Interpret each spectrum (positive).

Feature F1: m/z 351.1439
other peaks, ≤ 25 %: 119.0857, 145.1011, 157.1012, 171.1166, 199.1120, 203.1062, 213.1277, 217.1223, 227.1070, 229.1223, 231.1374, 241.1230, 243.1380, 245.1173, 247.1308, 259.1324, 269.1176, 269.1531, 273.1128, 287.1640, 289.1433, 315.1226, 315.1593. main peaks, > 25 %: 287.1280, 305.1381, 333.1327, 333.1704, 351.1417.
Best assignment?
Neutral losses: H2O to 333.1327, 2 H2O to 315.1226, CH2O2 to 305.1381, CH2O2 + H2O to 287.1280. Fragments with one fitting formula: 171.1166 C13H15+, 157.1012 C12H13+, 145.1011 C11H13+. RT = 5.7 min

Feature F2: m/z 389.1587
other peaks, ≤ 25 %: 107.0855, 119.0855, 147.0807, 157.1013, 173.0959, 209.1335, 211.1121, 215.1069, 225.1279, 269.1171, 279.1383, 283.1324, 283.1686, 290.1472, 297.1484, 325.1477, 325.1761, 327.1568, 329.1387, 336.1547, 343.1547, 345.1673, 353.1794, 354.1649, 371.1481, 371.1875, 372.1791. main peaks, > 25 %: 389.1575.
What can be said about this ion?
Neutral losses: H2O to 371.1481, C2H4O2 to 329.1387. Ion formula probably C21H25O7+. This ion alone may not settle the call. (p = 0.52). RT = 5.9 min

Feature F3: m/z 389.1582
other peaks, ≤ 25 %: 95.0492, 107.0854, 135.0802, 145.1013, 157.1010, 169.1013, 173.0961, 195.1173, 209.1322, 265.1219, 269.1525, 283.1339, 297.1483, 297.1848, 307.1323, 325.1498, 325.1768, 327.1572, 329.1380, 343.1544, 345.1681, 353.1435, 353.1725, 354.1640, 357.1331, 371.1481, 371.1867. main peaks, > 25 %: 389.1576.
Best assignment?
Neutral losses: H2O to 371.1481, CH4O to 357.1331, CO2 to 345.1681, C2H4O2 to 329.1380. Ion formula probably C19H26NaO7+. This scan alone may not settle the call. (p = 0.71). RT = 6.1 min

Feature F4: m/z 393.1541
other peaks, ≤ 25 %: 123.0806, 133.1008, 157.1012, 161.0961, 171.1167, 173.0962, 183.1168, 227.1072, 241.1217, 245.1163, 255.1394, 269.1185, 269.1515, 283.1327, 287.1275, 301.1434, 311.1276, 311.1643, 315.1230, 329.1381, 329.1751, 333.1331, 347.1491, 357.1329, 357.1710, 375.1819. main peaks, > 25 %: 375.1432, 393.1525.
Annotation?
Neutral losses: H2O to 375.1432, 2 H2O to 357.1329, CH2O2 to 347.1491, CH2O2 + H2O to 329.1381. Fragments: 375.1432 C20H23O7+, 357.1329 C20H21O6+, 347.1491 C19H23O6+, 329.1381 C19H21O5+, 311.1276 C19H19O4+, 301.1434 C18H21O4+. C20H25O8+; most likely C20H24O8 as [M+H]+. No structure assigned. (p = 0.88). RT = 5.8 min

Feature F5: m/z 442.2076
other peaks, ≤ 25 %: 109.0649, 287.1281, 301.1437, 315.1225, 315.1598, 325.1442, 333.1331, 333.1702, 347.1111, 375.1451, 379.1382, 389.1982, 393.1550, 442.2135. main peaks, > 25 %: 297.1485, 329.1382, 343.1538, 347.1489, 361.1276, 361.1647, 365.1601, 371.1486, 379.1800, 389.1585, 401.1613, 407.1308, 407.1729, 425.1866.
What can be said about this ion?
Main product ions: 371.1486 C21H23O6+, 361.1647 C20H25O6+, 361.1276 C19H21O7+, 347.1489 C19H23O6+, 343.1538 C20H23O5+, 297.1485 C19H21O3+. C21H32NO9+; most likely C21H28O9 as [M+NH4]+. No structure assigned. (p = 0.96). RT = 5.7 min

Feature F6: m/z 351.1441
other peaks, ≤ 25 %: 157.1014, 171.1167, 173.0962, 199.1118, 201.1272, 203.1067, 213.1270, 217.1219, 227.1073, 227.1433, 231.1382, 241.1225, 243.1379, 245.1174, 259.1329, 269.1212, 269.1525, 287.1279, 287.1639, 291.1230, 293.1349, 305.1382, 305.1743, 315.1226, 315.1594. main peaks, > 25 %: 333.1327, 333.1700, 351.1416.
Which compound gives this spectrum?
Neutral losses: H2O to 333.1327, 2 H2O to 315.1226, CH2O2 to 305.1382, CH2O2 + H2O to 287.1279. Fragments with one fitting formula: 171.1167 C13H15+, 157.1014 C12H13+. RT = 5.8 min

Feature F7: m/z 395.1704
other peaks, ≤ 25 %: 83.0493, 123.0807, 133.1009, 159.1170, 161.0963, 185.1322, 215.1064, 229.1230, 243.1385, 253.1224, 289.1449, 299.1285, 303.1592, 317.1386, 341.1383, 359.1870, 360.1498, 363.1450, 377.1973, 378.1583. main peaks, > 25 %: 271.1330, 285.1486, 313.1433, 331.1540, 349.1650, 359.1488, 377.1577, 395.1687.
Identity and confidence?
Neutral losses: 2 H2O to 359.1488, CH2O2 to 349.1650, 3 H2O to 341.1383, CH2O2 + H2O to 331.1540. C20H27O8+; most likely C20H26O8 as [M+H]+. No structure assigned. (p = 0.88). RT = 6.0 min

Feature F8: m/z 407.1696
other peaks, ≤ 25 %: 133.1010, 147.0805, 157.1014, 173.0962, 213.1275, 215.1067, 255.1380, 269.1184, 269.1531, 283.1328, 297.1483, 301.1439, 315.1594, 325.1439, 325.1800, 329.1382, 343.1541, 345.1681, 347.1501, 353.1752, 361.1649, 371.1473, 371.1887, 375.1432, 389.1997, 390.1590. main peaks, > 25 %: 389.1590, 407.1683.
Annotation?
Neutral losses: H2O to 389.1590, CH4O to 375.1432, CH2O2 to 361.1649, CH2O2 + H2O to 343.1541. Main product ions: 389.1590 C21H25O7+, 343.1541 C20H23O5+, 325.1439 C20H21O4+, 283.1328 C18H19O3+. C21H27O8+; most likely C21H26O8 as [M+H]+. No structure assigned. (p = 0.83). RT = 5.8 min

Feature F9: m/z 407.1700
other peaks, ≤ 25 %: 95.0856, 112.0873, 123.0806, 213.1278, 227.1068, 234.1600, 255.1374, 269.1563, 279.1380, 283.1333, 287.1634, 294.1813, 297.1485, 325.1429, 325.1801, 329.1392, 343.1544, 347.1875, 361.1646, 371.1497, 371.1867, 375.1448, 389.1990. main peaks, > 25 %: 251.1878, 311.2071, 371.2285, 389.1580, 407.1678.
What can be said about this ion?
Neutral losses: 2 H2O to 371.1497, CH2O2 to 361.1646, CH2O2 + H2O to 343.1544. Fragments with one fitting formula: 112.0873 C5H10N3+, 95.0856 C7H11+. RT = 5.9 min

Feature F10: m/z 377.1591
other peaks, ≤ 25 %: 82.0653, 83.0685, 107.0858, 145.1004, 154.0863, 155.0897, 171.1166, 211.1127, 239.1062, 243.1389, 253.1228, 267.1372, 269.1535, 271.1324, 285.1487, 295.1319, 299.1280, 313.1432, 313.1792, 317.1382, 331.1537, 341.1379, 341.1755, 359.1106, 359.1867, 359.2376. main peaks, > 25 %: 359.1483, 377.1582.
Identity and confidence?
Neutral losses: H2O to 359.1483, 2 H2O to 341.1379, CH2O2 to 331.1537, CH2O2 + H2O to 313.1432. Assigned ions: 359.1483 C20H23O6+, 341.1379 C20H21O5+, 331.1537 C19H23O5+, 313.1432 C19H21O4+. C20H25O7+; most likely C20H24O7 as [M+H]+. No structure assigned. (p = 0.80). RT = 5.7 min.
Candidates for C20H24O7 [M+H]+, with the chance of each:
  Shinjudilactone, CC1=CC(=O)C(O)C2(C)C1CC1OC(=O)CC3C(C)C4(O)C(=O)OCC13C42 0.04
  CC1CC23OC(=O)C4C5(O)OC(C)(CC5C)C(=O)C5=CC2C(O)C1(C)OC543 0.04
  Ailanthone, C=C1C(O)C2(O)OCC34C(CC5C(C)=CC(=O)C(O)C5(C)C23)OC(=O)CC14 0.03
  not listed 0.89

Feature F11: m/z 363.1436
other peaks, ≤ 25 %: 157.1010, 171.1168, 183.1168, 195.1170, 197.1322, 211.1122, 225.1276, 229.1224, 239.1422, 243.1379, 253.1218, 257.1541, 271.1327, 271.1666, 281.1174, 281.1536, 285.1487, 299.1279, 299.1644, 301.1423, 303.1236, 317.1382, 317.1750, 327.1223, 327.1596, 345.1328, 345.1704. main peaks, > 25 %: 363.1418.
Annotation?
Neutral losses: H2O to 345.1328, 2 H2O to 327.1223, CH2O2 to 317.1382, CH2O2 + H2O to 299.1279. Fragments with one fitting formula: 171.1168 C13H15+, 157.1010 C12H13+. RT = 5.9 min

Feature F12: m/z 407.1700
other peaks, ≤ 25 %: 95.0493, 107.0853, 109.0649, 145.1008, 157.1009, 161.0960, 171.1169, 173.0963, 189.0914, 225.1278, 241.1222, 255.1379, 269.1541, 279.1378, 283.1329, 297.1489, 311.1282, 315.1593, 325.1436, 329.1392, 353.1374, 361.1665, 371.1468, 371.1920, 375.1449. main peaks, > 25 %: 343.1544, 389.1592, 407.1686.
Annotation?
Neutral losses: H2O to 389.1592, CH4O to 375.1449, 3 H2O to 353.1374, CH2O2 + H2O to 343.1544. C21H27O8+; most likely C21H26O8 as [M+H]+. No structure assigned. (p = 0.83). RT = 5.6 min

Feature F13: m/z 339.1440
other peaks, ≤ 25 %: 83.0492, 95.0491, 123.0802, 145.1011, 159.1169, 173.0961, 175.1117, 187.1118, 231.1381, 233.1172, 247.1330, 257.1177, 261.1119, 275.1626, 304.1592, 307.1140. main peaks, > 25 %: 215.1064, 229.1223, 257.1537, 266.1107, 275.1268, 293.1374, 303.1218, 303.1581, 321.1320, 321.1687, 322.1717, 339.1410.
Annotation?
Neutral losses: 2 H2O to 303.1218. Fragments with one fitting formula: 159.1169 C12H15+, 145.1011 C11H13+, 95.0491 C6H7O+. RT = 5.7 min

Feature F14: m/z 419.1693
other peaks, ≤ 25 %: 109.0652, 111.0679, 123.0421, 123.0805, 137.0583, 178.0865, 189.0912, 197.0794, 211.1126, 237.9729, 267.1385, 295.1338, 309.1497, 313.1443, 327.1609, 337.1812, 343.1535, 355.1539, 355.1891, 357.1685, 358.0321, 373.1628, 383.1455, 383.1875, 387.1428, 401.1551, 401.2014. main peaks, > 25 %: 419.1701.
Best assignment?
Neutral losses: CH4O to 387.1428, CH2O2 to 373.1628, CH2O2 + H2O to 355.1539. Ion formula C22H27O8+; adduct and structure open. This scan alone may not settle the call. RT = 6.0 min

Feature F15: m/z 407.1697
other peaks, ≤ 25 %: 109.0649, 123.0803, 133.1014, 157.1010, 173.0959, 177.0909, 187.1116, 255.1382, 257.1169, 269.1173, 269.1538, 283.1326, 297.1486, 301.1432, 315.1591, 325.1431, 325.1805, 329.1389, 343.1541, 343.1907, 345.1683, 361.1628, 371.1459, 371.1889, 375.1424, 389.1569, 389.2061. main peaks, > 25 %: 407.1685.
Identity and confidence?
Neutral losses: CH2O2 + H2O to 343.1541. Fragment formulas: 343.1541 C20H23O5+, 325.1431 C20H21O4+, 297.1486 C19H21O3+. C21H27O8+; most likely C21H26O8 as [M+H]+. No structure assigned. (p = 0.83). RT = 6.1 min

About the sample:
Source given for the study: environmental samples
Instrument: Q Exactive
Study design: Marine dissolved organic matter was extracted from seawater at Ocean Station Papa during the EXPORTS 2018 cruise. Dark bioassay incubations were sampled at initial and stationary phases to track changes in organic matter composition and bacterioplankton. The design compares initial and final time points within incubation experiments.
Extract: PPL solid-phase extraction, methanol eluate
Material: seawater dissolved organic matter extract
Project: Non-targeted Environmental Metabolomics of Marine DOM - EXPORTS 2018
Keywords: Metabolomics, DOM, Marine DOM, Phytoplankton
